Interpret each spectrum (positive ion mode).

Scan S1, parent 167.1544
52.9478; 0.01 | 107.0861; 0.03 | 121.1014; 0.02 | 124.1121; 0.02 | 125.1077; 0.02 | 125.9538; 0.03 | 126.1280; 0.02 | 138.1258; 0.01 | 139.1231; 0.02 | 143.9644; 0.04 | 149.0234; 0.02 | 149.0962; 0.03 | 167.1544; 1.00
Tentative composition C10H19N2+. This scan alone may not settle the call. Retention time: 4.0 min. Collision energy 35.

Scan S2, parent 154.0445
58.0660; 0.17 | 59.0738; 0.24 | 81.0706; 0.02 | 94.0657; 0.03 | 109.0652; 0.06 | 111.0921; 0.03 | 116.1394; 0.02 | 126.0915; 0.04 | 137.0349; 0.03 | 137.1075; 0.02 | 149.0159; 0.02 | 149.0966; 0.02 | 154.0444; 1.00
By mass alone: 109.0652 C7H9O+, 94.0657 C6H8N+, 81.0706 C6H9+. Retention time: 4.0 min. Collision energy 35.

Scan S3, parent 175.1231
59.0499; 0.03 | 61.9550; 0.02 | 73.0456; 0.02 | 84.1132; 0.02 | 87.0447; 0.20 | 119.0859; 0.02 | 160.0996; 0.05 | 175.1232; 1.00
Tentative composition C11H15N2+. This scan alone may not settle the call. Retention time: 4.0 min. Collision energy 35.

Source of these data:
Acquired on: Q Exactive
Sample metadata: method: HILIC positive mode DDA; run type: pooled QC; chromatography: HILIC; SeQuant ZIC- pHILIC (150 x 2.1mm,5um); material: Marine particulate matter
Data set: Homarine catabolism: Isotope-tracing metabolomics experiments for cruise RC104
